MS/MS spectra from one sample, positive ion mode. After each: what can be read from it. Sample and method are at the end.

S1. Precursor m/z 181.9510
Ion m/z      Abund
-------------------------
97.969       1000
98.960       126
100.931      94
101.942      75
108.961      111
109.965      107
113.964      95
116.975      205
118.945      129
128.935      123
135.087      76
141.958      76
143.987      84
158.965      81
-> Likely inorganic or metal-containing ion. This scan alone may not settle the call. Retention time: 989 s.

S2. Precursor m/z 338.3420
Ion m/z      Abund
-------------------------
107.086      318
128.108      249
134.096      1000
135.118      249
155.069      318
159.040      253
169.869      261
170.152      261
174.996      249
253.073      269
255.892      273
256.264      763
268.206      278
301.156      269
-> Ion formula probably C22H44NO+. This scan alone may not settle the call. Retention time: 802 s.

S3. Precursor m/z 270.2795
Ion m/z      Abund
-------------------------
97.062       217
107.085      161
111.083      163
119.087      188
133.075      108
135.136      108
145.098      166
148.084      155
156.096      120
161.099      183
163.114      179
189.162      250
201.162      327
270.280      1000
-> No formula scored well. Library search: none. Retention time: 714 s.

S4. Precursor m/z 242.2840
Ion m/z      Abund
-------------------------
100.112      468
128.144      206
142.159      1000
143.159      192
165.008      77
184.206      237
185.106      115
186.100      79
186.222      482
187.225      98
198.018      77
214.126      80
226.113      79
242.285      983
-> Mass differences fit C4H8 to 186.222. [M]+ of C16H36N; best candidate, uncertain: Tetrabutylammonium, CCCC[N+](CCCC)(CCCC)CCCC. This scan alone may not settle the call. Retention time: 971 s.
Ranked candidates for C16H36N [M]+: Tetrabutylammonium, CCCC[N+](CCCC)(CCCC)CCCC, p=0.54; dibutyl-ethyl-hexylazanium, CCCCCC[N+](CC)(CCCC)CCCC, p=0.07; tributyl(2-methylpropyl)azanium, CCCC[N+](CCCC)(CCCC)CC(C)C, p=0.03; none of these, p=0.36

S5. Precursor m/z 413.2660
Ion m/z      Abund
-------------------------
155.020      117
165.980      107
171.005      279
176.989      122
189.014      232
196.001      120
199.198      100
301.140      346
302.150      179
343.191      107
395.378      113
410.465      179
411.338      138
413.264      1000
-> Likely formula C24H38O4 ([M+Na]+, ion C24H38NaO4+). Retention time: 810 s.

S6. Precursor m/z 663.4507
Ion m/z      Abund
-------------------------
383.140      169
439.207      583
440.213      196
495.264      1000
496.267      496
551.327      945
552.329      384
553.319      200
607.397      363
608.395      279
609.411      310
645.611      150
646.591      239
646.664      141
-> [M+H]+ of C42H63O4P; a weak lead is Tris(2,4-di-tert-butylphenyl)phosphate, CC(C)(C)c1ccc(OP(=O)(Oc2ccc(C(C)(C)C)cc2C(C)(C)C)Oc2ccc(C(C)(C)C)cc2C(C)(C)C)c(C(C)(C)C)c1 or something close to it. Retention time: 841 s.

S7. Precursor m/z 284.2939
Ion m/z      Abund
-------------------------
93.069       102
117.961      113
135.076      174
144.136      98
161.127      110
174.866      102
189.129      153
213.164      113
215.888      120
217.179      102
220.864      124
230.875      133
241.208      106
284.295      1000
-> Ion formula probably C18H38NO+. Much of the strong signal is not assigned to this ion. Retention time: 757 s.

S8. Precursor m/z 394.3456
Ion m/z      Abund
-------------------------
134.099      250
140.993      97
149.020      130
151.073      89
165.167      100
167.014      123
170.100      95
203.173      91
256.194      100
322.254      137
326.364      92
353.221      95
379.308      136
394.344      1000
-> Ion formula probably C28H44N+. The call may need more than this one scan. Retention time: 870 s.

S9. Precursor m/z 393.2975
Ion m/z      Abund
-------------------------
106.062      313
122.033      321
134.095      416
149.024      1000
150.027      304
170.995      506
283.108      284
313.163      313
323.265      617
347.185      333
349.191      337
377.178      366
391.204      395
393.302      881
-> Ion formula probably C24H41O4+. This scan alone may not settle the call. Much of the strong signal is not assigned to this ion. Retention time: 804 s.

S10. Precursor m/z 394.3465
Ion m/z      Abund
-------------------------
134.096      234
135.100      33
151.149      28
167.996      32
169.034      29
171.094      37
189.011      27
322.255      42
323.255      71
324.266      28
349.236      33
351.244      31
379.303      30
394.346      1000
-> Assigned ions: 322.255 C23H32N+, 151.149 C11H19+, 134.096 C9H12N+. Ion formula probably C28H44N+. Retention time: 798 s.

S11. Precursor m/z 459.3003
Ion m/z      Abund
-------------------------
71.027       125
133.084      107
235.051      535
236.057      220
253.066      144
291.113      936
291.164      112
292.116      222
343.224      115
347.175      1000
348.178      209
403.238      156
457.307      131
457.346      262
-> Mass differences fit C4H8 to 403.238. No formula scored well. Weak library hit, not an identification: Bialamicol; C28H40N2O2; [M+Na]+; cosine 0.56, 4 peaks. Retention time: 815 s.

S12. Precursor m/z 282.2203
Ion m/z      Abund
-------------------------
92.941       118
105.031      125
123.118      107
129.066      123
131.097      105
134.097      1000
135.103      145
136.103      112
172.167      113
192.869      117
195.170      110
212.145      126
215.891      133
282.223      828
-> Ion formula C20H28N+; adduct and structure open. This scan alone may not settle the call. Retention time: 741 s.

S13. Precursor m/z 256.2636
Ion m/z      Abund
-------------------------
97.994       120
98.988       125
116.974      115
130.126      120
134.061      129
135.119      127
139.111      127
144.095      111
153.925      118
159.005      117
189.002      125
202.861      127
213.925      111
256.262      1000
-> Ion formula probably C16H34NO+. Much of the strong signal is not assigned to this ion. Retention time: 687 s.

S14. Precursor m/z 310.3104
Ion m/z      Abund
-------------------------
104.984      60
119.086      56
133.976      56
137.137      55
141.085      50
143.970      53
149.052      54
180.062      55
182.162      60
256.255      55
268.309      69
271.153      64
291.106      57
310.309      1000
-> Ion formula probably C20H40NO+. Retention time: 789 s.

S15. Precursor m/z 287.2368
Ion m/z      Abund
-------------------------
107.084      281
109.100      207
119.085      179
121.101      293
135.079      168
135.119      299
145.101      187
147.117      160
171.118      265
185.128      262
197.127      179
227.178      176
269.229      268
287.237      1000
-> Ion formula C20H31O+; adduct and structure open. Retention time: 720 s.

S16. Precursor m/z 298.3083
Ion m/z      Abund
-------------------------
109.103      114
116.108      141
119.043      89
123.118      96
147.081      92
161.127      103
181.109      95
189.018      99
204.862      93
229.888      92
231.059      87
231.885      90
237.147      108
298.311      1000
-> Ion formula probably C19H40NO+. This scan alone may not settle the call. Retention time: 775 s.

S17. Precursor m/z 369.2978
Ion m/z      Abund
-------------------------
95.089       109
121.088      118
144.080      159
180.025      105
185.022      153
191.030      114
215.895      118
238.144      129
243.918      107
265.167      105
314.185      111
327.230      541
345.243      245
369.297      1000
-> Fragments with one fitting formula: 144.080 C10H10N+. No formula scored well. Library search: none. Retention time: 716 s.

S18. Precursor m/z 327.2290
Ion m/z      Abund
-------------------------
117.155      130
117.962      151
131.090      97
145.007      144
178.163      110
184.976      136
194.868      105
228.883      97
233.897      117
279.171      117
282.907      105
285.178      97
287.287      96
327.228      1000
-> Ion formula probably C20H32NaO2+. This scan alone may not settle the call. Retention time: 767 s.

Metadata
Acquired on: maXis
Sample: blank injection
Run details: material: stool; method: C18 RP-UHPLC, positive mode, Bruker maXis Impact
Study: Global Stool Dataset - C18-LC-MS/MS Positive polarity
Keywords: Stool
